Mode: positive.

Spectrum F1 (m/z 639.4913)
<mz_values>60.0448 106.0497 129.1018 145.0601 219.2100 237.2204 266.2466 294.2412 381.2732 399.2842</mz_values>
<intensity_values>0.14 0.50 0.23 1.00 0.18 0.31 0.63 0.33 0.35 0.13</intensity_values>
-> Ion C36H67N2O7+, likely [M+H]+ of C36H66N2O7; structure open. Likely class: Carboxylic acids and derivatives. RT = 24.6 min.
Candidates for C36H66N2O7 [M+H]+, with the chance of each: CC(C)CCCCCCCC=CCCC(=O)OC(CCCCCCCCCCC(C)C)CC(=O)NCC(=O)NC(CO)C(=O)O: 0.30; CCCCCC=CCCCCCCCC(=O)OC(CCCCCCCC)CCCCCCC(=O)NCC(=O)NC(CO)C(=O)O: 0.11; other: 0.59
Annotated peaks: 60.0448 C2H6NO+; 106.0497 C3H8NO3+; 129.1018 C6H13N2O+; 145.0601 C5H9N2O3+; 219.2100 C16H27+; 237.2204 C16H29O+; 266.2466 C17H32NO+; 294.2412 C18H32NO2+; 381.2732 C21H37N2O4+; 399.2842 C21H39N2O5+

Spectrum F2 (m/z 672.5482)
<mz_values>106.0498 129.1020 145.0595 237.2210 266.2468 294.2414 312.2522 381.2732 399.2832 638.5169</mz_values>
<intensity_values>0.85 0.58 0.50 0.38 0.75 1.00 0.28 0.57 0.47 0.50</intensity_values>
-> [M+NH4]+ of C37H70N2O7; a weak lead is CCCCCCCCCCCCC(=O)OC(CCCCCCCCCC)CCCCCCCC(=O)NCC(=O)NC(CO)C(=O)O or something close to it. Likely class: Carboxylic acids and derivatives. RT = 24.7 min.
Annotated peaks: 106.0498 C3H8NO3+; 129.1020 C6H13N2O+; 145.0595 C5H9N2O3+; 237.2210 C16H29O+; 266.2468 C17H32NO+; 294.2414 C18H32NO2+; 312.2522 C18H34NO3+; 399.2832 C21H39N2O5+

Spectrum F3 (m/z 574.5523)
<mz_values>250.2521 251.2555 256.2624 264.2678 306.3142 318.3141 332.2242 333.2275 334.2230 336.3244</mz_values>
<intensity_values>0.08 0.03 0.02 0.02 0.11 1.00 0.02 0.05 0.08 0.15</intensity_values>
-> A weak lead: Cer 38:2;O2, C38H73NO3, [M+H-H2O]+. RT = 24.8 min.
Annotated peaks: 250.2521 C17H32N+; 306.3142 C21H40N+; 318.3141 C22H40N+; 336.3244 C22H42NO+

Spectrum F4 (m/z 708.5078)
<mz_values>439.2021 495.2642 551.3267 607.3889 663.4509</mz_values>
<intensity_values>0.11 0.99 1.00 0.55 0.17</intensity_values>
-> Candidate ion formulas, none certain: C44H71NO4P+, score 0.14. Precursor loses C2H7N to 663.4509. RT = 24.7 min

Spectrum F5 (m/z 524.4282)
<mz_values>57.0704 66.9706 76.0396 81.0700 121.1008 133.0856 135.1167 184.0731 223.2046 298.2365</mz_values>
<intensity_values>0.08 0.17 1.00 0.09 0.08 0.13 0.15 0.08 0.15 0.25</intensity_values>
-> [M+H]+ of C31H57NO5; a weak lead is CCCCC=CCCCCCCCC(=O)OC(CCCCCCC)CCCCCCC(=O)NCC(=O)O or something close to it. Likely class: Carboxylic acids and derivatives. RT = 24.7 min.
Candidates for C31H57NO5 [M+H]+, with the chance of each: CCCCC=CCCCCCCCC(=O)OC(CCCCCCC)CCCCCCC(=O)NCC(=O)O: 0.21; CCCCCC=CCCCCCCCC(=O)OC(CCCCCC)CCCCCCC(=O)NCC(=O)O: 0.08; other: 0.71
Annotated peaks: 57.0704 C4H9+; 76.0396 C2H6NO2+; 81.0700 C6H9+; 121.1008 C9H13+; 135.1167 C10H15+; 223.2046 C15H27O+; 298.2365 C17H32NO3+

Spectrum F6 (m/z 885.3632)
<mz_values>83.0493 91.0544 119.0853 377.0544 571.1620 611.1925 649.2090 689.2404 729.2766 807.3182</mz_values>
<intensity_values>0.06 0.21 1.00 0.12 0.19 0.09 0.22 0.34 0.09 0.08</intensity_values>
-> Tentatively CC(C)(c1ccccc1)c1ccc(OP2(=O)OCC3(CO2)COP(=O)(Oc2ccc(C(C)(C)c4ccccc4)cc2C(C)(C)c2ccccc2)OC3)c(C(C)(C)c2ccccc2)c1 (C53H58O8P2, [M+H]+). RT = 24.7 min.
Candidates for C53H58O8P2 [M+H]+, with the chance of each: CC(C)(c1ccccc1)c1ccc(OP2(=O)OCC3(CO2)COP(=O)(Oc2ccc(C(C)(C)c4ccccc4)cc2C(C)(C)c2ccccc2)OC3)c(C(C)(C)c2ccccc2)c1: 0.57; other: 0.43
Annotated peaks: 83.0493 C5H7O+; 91.0544 C7H7+; 119.0853 C9H11+; 377.0544 C14H19O8P2+; 571.1620 C29H33O8P2+; 611.1925 C32H37O8P2+; 649.2090 C35H39O8P2+; 689.2404 C38H43O8P2+ (C15H16 lost); 807.3182 C47H53O8P2+ (C6H6 lost)

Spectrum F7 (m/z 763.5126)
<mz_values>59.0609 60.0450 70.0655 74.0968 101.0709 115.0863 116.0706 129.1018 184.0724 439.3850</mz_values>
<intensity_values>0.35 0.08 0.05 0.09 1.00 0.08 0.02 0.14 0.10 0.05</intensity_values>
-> Low-mass fragments fit 129.1018 C6H13N2O+, 115.0863 C5H11N2O+, 101.0709 C4H9N2O+, 74.0968 C4H12N+, 70.0655 C4H8N+, 59.0609 C2H7N2+. RT = 24.5 min

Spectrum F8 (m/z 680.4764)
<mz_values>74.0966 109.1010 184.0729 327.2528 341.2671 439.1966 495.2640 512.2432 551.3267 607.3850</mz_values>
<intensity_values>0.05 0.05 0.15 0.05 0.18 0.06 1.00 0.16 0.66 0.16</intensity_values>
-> [M+NH4]+ of C42H63O4P; a weak lead is Tris(2,4-di-tert-butylphenyl)phosphate, CC(C)(C)c1ccc(OP(=O)(Oc2ccc(C(C)(C)C)cc2C(C)(C)C)Oc2ccc(C(C)(C)C)cc2C(C)(C)C)c(C(C)(C)C)c1 or something close to it. RT = 24.8 min.
Candidates for C42H63O4P [M+NH4]+, with the chance of each: Tris(2,4-di-tert-butylphenyl)phosphate, CC(C)(C)c1ccc(OP(=O)(Oc2ccc(C(C)(C)C)cc2C(C)(C)C)Oc2ccc(C(C)(C)C)cc2C(C)(C)C)c(C(C)(C)C)c1: 0.36; tris(3,5-ditert-butylphenyl) phosphate, CC(C)(C)c1cc(OP(=O)(Oc2cc(C(C)(C)C)cc(C(C)(C)C)c2)Oc2cc(C(C)(C)C)cc(C(C)(C)C)c2)cc(C(C)(C)C)c1: 0.04; other: 0.60
Annotated peaks: 109.1010 C8H13+; 184.0729 C5H15NO4P+; 495.2640 C30H40O4P+ (C12H27N lost); 551.3267 C34H48O4P+ (C8H19N lost)

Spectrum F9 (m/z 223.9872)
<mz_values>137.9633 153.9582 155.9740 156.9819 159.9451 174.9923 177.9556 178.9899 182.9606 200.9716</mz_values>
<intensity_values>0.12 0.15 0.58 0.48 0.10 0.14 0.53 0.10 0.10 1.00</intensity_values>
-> Likely inorganic or metal-containing ion. RT = 24.8 min

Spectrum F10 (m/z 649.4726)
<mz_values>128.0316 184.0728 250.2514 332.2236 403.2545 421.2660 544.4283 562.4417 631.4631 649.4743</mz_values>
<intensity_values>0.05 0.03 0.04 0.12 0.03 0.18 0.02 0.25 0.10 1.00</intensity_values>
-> Ion C35H66N2NaO7+, likely [M+Na]+ of C35H66N2O7; structure open. This ion alone may not settle the call. RT = 24.8 min.
Annotated peaks: 128.0316 C3H7NNaO3+; 332.2236 C23H28N2+•; 403.2545 C21H36N2NaO4+; 421.2660 C21H38N2NaO5+; 562.4417 C32H61NNaO5+ (C3H5NO2 lost); 631.4631 C35H64N2NaO6+ (H2O lost); 649.4743 precursor

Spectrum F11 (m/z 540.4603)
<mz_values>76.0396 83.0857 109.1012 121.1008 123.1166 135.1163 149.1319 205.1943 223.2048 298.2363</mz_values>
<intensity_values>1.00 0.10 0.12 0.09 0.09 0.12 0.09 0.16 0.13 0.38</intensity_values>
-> [M+H]+ of C32H61NO5; a weak lead is CC(C)CCCCCCCCCCCC(=O)OC(CCCCCCCCCC(C)C)CC(=O)NCC(=O)O or something close to it. Likely class: Carboxylic acids and derivatives. RT = 24.8 min.
Candidates for C32H61NO5 [M+H]+, with the chance of each: CC(C)CCCCCCCCCCCC(=O)OC(CCCCCCCCCC(C)C)CC(=O)NCC(=O)O: 0.13; 2-(8-pentadecanoyloxypentadecanoylamino)acetic acid, CCCCCCCCCCCCCCC(=O)OC(CCCCCCC)CCCCCCC(=O)NCC(=O)O: 0.08; 2-(8-tetradecanoyloxyhexadecanoylamino)acetic acid, CCCCCCCCCCCCCC(=O)OC(CCCCCCCC)CCCCCCC(=O)NCC(=O)O: 0.05; CC(C)CCCCCCCCCCC(=O)OC(CCCCCCCCCCC(C)C)CC(=O)NCC(=O)O: 0.04; other: 0.70
Annotated peaks: 76.0396 C2H6NO2+; 83.0857 C6H11+; 109.1012 C8H13+; 121.1008 C9H13+; 123.1166 C9H15+; 135.1163 C10H15+; 149.1319 C11H17+; 205.1943 C15H25+; 223.2048 C15H27O+; 298.2363 C17H32NO3+

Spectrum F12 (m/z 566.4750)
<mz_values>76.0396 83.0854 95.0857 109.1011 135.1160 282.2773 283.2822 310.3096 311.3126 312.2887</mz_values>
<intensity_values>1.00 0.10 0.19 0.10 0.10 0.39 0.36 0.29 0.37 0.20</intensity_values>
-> [M+H]+ of C34H63NO5; a weak lead is CCCCCC=CCCCCCCCC(=O)OC(CCCCCCCC)CCCCCCCC(=O)NCC(=O)O or something close to it. Likely class: Carboxylic acids and derivatives. RT = 24.8 min.
Candidates for C34H63NO5 [M+H]+, with the chance of each: CC(C)CCCCCCCC=CCCC(=O)OC(CCCCCCCCCCCC(C)C)CC(=O)NCC(=O)O: 0.21; CCCCCC=CCCCCCCCC(=O)OC(CCCCCCCC)CCCCCCCC(=O)NCC(=O)O: 0.07; 2-[8-[(Z)-hexadec-9-enoyl]oxyhexadecanoylamino]acetic acid, CCCCCCC=CCCCCCCCC(=O)OC(CCCCCCCC)CCCCCCC(=O)NCC(=O)O: 0.03; other: 0.69
Annotated peaks: 76.0396 C2H6NO2+; 83.0854 C6H11+; 95.0857 C7H11+; 109.1011 C8H13+; 135.1160 C10H15+; 310.3096 C20H40NO+; 312.2887 C19H38NO2+

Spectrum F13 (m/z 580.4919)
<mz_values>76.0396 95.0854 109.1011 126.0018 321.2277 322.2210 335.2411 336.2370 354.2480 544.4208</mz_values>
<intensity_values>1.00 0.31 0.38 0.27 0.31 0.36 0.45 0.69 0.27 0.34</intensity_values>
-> Low-mass fragments fit 109.1011 C8H13+, 95.0854 C7H11+, 76.0396 C2H6NO2+. RT = 24.6 min

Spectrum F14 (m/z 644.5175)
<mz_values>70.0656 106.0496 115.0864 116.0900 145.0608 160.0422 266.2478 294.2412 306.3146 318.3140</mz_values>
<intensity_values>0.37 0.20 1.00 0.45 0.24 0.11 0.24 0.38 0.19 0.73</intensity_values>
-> Best ion formula, uncertain: C38H71NNaO5+. This ion alone may not settle the call. RT = 24.6 min.
Annotated peaks: 70.0656 C4H8N+; 106.0496 C3H8NO3+; 266.2478 C17H32NO+; 294.2412 C18H32NO2+; 306.3146 C21H40N+; 318.3140 C22H40N+

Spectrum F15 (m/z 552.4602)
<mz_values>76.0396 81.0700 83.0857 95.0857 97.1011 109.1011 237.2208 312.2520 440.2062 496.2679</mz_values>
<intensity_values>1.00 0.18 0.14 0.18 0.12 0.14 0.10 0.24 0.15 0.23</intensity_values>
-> Ion C33H62NO5+, likely [M+H]+ of C33H61NO5; structure open. Likely class: Carboxylic acids and derivatives. RT = 24.8 min.
Candidates for C33H61NO5 [M+H]+, with the chance of each: CC(C)CCCCCCCC=CCCC(=O)OC(CCCCCCCCCCC(C)C)CC(=O)NCC(=O)O: 0.18; 2-[8-[(Z)-pentadec-9-enoyl]oxyhexadecanoylamino]acetic acid, CCCCCC=CCCCCCCCC(=O)OC(CCCCCCCC)CCCCCCC(=O)NCC(=O)O: 0.06; 2-[8-[(Z)-hexadec-9-enoyl]oxypentadecanoylamino]acetic acid, CCCCCCC=CCCCCCCCC(=O)OC(CCCCCCC)CCCCCCC(=O)NCC(=O)O: 0.03; other: 0.73
Annotated peaks: 76.0396 C2H6NO2+; 81.0700 C6H9+; 83.0857 C6H11+; 95.0857 C7H11+; 97.1011 C7H13+; 109.1011 C8H13+; 237.2208 C16H29O+; 312.2520 C18H34NO3+

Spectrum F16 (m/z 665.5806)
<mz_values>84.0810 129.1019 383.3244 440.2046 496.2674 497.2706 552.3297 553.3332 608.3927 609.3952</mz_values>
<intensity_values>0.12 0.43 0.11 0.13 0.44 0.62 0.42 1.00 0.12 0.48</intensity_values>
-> Best ion formula, uncertain: C40H77N2O5+. A better scan would help confirm this. Some main peaks are unassigned, so the spectrum may be mixed. RT = 24.6 min

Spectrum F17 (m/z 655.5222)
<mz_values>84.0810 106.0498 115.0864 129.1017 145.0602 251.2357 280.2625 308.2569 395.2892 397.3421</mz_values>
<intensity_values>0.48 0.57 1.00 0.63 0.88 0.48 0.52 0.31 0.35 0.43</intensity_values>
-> [M+H]+ of C37H70N2O7; a weak lead is CC(C)CCCCCCCCCCCC(=O)OC(CCCCCCCCCCCC(C)C)CC(=O)NCC(=O)NC(CO)C(=O)O or something close to it. Likely class: Carboxylic acids and derivatives. RT = 24.7 min.
Candidates for C37H70N2O7 [M+H]+, with the chance of each: CC(C)CCCCCCCCCCCC(=O)OC(CCCCCCCCCCCC(C)C)CC(=O)NCC(=O)NC(CO)C(=O)O: 0.07; NAGlySer 15:0/17:0, CCCCCCCCCCCCCCC(=O)OC(CCCCCCCC)CCCCCCCC(=O)NCC(=O)NC(CO)C(=O)O: 0.04; other: 0.89
Annotated peaks: 84.0810 C5H10N+; 106.0498 C3H8NO3+; 115.0864 C5H11N2O+; 129.1017 C6H13N2O+; 145.0602 C5H9N2O3+; 251.2357 C17H31O+; 280.2625 C18H34NO+; 308.2569 C19H34NO2+; 395.2892 C22H39N2O4+; 397.3421 C23H45N2O3+

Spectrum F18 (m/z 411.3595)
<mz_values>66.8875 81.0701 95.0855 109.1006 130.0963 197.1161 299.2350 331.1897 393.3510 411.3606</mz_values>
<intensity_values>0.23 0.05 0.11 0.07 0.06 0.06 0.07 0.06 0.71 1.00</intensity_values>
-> Ion C29H47O+, likely [M+H]+ of C29H46O; structure open. RT = 24.6 min.
Candidates for C29H46O [M+H]+, with the chance of each: 4,4-Dimethylcholesta-8,14,24-trienol, CC(C)=CCCC(C)C1CC=C2C3=C(CCC21C)C1(C)CCC(O)C(C)(C)C1CC3: 0.39; CC=C(CCC(C)C1CC=C2C3=C(CCC21C)C1(C)CCC(O)CC1CC3)C(C)C: 0.04; CC(C)CCCC(C)C1C=CC2C3=CCC4C(C)(CCC(O)C4(C)C)C3=CCC21C: 0.03; other: 0.54
Annotated peaks: 81.0701 C6H9+; 95.0855 C7H11+; 109.1006 C8H13+; 393.3510 C29H45+ (H2O lost); 411.3606 precursor

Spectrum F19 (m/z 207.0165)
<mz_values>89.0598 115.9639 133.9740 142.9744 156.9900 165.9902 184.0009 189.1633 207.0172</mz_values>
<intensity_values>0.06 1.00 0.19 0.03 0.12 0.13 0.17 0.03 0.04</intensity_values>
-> Likely inorganic or metal-containing ion. RT = 24.6 min

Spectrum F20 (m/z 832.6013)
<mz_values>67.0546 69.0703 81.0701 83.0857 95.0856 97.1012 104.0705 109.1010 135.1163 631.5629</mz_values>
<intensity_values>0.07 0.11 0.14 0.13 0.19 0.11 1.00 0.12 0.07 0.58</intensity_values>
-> Low-mass fragments fit 135.1163 C10H15+, 109.1010 C8H13+, 104.0705 C4H10NO2+, 97.1012 C7H13+, 95.0856 C7H11+, 83.0857 C6H11+, 81.0701 C6H9+, 69.0703 C5H9+, 67.0546 C5H7+. RT = 24.8 min

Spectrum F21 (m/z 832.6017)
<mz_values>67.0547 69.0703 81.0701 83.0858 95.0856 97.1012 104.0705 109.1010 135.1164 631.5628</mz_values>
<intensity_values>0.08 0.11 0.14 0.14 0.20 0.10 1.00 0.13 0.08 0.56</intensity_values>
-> Low-mass fragments fit 135.1164 C10H15+, 109.1010 C8H13+, 104.0705 C4H10NO2+, 97.1012 C7H13+, 95.0856 C7H11+, 83.0858 C6H11+, 81.0701 C6H9+, 69.0703 C5H9+, 67.0547 C5H7+. RT = 24.6 min

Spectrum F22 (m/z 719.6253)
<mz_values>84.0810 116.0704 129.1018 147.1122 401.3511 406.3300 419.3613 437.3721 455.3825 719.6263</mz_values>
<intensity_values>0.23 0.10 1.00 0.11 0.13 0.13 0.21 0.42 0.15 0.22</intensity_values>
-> [M+H]+ of C44H82N2O5; a weak lead is CCCCCCCC=CCCCCCCCC(=O)OC(CCCC=CCCCCCCCC)CCCCCCCC(=O)NC(CCCN)C(=O)O or something close to it. Likely class: Carboxylic acids and derivatives. RT = 24.7 min.
Annotated peaks: 84.0810 C5H10N+; 116.0704 C5H10NO2+; 129.1018 C6H13N2O+; 147.1122 C6H15N2O2+; 401.3511 C26H45N2O+; 406.3300 C25H44NO3+; 419.3613 C26H47N2O2+; 437.3721 C26H49N2O3+; 455.3825 C26H51N2O4+; 719.6263 precursor

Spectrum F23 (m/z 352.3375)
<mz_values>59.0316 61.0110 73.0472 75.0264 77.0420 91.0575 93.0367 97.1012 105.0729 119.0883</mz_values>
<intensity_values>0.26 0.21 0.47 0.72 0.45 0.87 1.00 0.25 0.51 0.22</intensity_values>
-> Low-mass fragments fit 97.1012 C7H13+. RT = 24.7 min

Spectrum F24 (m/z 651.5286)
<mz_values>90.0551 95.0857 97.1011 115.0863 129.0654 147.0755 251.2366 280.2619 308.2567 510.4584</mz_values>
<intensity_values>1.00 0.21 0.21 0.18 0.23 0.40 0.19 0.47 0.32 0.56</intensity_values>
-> Low-mass fragments fit 147.0755 C5H11N2O3+, 129.0654 C5H9N2O2+, 115.0863 C5H11N2O+, 97.1011 C7H13+, 95.0857 C7H11+, 90.0551 C3H8NO2+. RT = 24.6 min

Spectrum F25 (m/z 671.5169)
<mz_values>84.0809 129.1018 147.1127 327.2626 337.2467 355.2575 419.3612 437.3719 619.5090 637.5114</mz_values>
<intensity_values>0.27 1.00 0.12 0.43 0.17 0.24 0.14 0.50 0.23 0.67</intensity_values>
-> Best ion formula, uncertain: C37H71N2O8+. This ion alone may not settle the call. RT = 24.5 min.
Annotated peaks: 84.0809 C5H10N+; 129.1018 C6H13N2O+; 147.1127 C6H15N2O2+; 327.2626 C18H35N2O3+; 337.2467 C19H33N2O3+; 355.2575 C19H35N2O4+; 419.3612 C26H47N2O2+; 437.3719 C26H49N2O3+

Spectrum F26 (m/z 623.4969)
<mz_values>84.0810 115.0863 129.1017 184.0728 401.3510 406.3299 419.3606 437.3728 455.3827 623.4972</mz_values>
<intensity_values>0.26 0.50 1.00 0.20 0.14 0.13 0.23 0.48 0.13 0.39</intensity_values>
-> Best ion formula, uncertain: C36H67N2O6+. RT = 24.6 min.
Annotated peaks: 84.0810 C5H10N+; 115.0863 C5H11N2O+; 129.1017 C6H13N2O+; 184.0728 C9H12O4+•; 401.3510 C26H45N2O+; 406.3299 C25H44NO3+; 437.3728 C26H49N2O3+ (C10H18O3 lost); 455.3827 C26H51N2O4+ (C10H16O2 lost); 623.4972 precursor

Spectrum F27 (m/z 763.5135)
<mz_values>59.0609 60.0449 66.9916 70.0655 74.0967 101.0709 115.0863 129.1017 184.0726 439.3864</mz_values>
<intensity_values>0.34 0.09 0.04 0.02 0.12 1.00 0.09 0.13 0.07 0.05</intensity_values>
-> Low-mass fragments fit 129.1017 C6H13N2O+, 115.0863 C5H11N2O+, 101.0709 C4H9N2O+, 74.0967 C4H12N+, 60.0449 C2H6NO+. RT = 24.7 min

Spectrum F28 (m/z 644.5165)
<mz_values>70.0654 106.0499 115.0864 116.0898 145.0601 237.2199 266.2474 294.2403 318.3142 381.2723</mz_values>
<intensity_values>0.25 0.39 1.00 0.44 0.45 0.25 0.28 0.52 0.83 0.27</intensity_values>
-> Best ion formula, uncertain: C38H71NNaO5+. This ion alone may not settle the call. RT = 24.8 min.
Annotated peaks: 70.0654 C4H8N+; 106.0499 C3H8NO3+; 237.2199 C16H29O+; 266.2474 C17H32NO+; 294.2403 C16H33NNaO2+; 318.3142 C22H40N+

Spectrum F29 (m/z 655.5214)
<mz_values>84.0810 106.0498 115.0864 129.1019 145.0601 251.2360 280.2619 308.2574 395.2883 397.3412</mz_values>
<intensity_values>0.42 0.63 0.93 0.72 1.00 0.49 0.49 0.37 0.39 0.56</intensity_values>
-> [M+H]+ of C37H70N2O7; a weak lead is CC(C)CCCCCCCCCCCC(=O)OC(CCCCCCCCCCCC(C)C)CC(=O)NCC(=O)NC(CO)C(=O)O or something close to it. Likely class: Carboxylic acids and derivatives. RT = 24.6 min.
Candidates for C37H70N2O7 [M+H]+, with the chance of each: CC(C)CCCCCCCCCCCC(=O)OC(CCCCCCCCCCCC(C)C)CC(=O)NCC(=O)NC(CO)C(=O)O: 0.07; NAGlySer 15:0/17:0, CCCCCCCCCCCCCCC(=O)OC(CCCCCCCC)CCCCCCCC(=O)NCC(=O)NC(CO)C(=O)O: 0.04; other: 0.89
Annotated peaks: 84.0810 C5H10N+; 106.0498 C3H8NO3+; 115.0864 C5H11N2O+; 129.1019 C6H13N2O+; 145.0601 C5H9N2O3+; 251.2360 C17H31O+; 280.2619 C18H34NO+; 308.2574 C19H34NO2+; 395.2883 C22H39N2O4+; 397.3412 C23H45N2O3+

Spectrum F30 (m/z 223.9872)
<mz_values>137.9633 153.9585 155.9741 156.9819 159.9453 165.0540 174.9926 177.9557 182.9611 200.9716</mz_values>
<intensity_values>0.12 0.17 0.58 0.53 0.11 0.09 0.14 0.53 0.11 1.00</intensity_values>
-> Likely inorganic or metal-containing ion. RT = 24.6 min

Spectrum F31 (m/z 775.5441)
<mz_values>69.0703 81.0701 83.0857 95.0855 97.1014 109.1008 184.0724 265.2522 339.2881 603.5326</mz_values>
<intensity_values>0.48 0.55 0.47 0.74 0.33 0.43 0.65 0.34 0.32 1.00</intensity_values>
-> Low-mass fragments fit 109.1008 C8H13+, 97.1014 C7H13+, 95.0855 C7H11+, 83.0857 C6H11+, 81.0701 C6H9+, 69.0703 C5H9+. RT = 24.6 min

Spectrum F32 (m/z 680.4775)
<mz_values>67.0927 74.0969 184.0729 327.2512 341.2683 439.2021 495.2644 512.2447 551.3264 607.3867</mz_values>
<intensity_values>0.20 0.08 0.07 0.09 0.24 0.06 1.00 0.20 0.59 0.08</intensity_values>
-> [M+NH4]+ of C42H63O4P; a weak lead is Tris(2,4-di-tert-butylphenyl)phosphate, CC(C)(C)c1ccc(OP(=O)(Oc2ccc(C(C)(C)C)cc2C(C)(C)C)Oc2ccc(C(C)(C)C)cc2C(C)(C)C)c(C(C)(C)C)c1 or something close to it. RT = 24.6 min.
Candidates for C42H63O4P [M+NH4]+, with the chance of each: Tris(2,4-di-tert-butylphenyl)phosphate, CC(C)(C)c1ccc(OP(=O)(Oc2ccc(C(C)(C)C)cc2C(C)(C)C)Oc2ccc(C(C)(C)C)cc2C(C)(C)C)c(C(C)(C)C)c1: 0.35; tris(3,5-ditert-butylphenyl) phosphate, CC(C)(C)c1cc(OP(=O)(Oc2cc(C(C)(C)C)cc(C(C)(C)C)c2)Oc2cc(C(C)(C)C)cc(C(C)(C)C)c2)cc(C(C)(C)C)c1: 0.04; other: 0.61
Annotated peaks: 184.0729 C5H15NO4P+; 439.2021 C26H32O4P+; 495.2644 C30H40O4P+ (C12H27N lost); 551.3264 C34H48O4P+ (C8H19N lost)

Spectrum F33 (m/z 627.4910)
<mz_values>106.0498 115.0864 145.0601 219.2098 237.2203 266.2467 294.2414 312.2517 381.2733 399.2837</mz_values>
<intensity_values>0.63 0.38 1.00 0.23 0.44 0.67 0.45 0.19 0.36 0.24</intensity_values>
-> Ion C35H67N2O7+, likely [M+H]+ of C35H66N2O7; structure open. Likely class: Carboxylic acids and derivatives. RT = 24.7 min.
Candidates for C35H66N2O7 [M+H]+, with the chance of each: NAGlySer 14:0/16:0, CCCCCCCCCCCCCC(=O)OC(CCCCCCCC)CCCCCCC(=O)NCC(=O)NC(CO)C(=O)O: 0.09; CC(C)CCCCCCCCCCC(=O)OC(CCCCCCCCCCC(C)C)CC(=O)NCC(=O)NC(CO)C(=O)O (in silico): 0.05; CCCCCCCCCCCCCC(=O)OC(CCCCCCCCCCCCC)CC(=O)NCC(=O)NC(CO)C(=O)O (in silico): 0.03; other: 0.83
Annotated peaks: 106.0498 C3H8NO3+; 115.0864 C5H11N2O+; 145.0601 C5H9N2O3+; 219.2098 C16H27+; 237.2203 C16H29O+; 266.2467 C17H32NO+; 294.2414 C18H32NO2+; 312.2517 C18H34NO3+; 381.2733 C21H37N2O4+; 399.2837 C21H39N2O5+

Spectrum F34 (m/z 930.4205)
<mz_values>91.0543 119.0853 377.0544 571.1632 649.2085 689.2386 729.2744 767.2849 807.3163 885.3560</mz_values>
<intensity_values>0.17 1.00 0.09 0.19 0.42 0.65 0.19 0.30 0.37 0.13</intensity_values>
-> Low-mass fragments fit 119.0853 C9H11+, 91.0543 C7H7+. Often a marker: 91.0543 (benzyl or tropylium); isomers are possible. RT = 24.8 min

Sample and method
Species: Leeuwenhoekiella aequorea
MS platform: Q Exactive Plus
Preparation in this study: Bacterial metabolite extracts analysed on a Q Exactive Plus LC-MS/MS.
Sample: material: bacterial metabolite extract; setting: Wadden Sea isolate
Title: microbeMASST submission MPI Bremen
Repository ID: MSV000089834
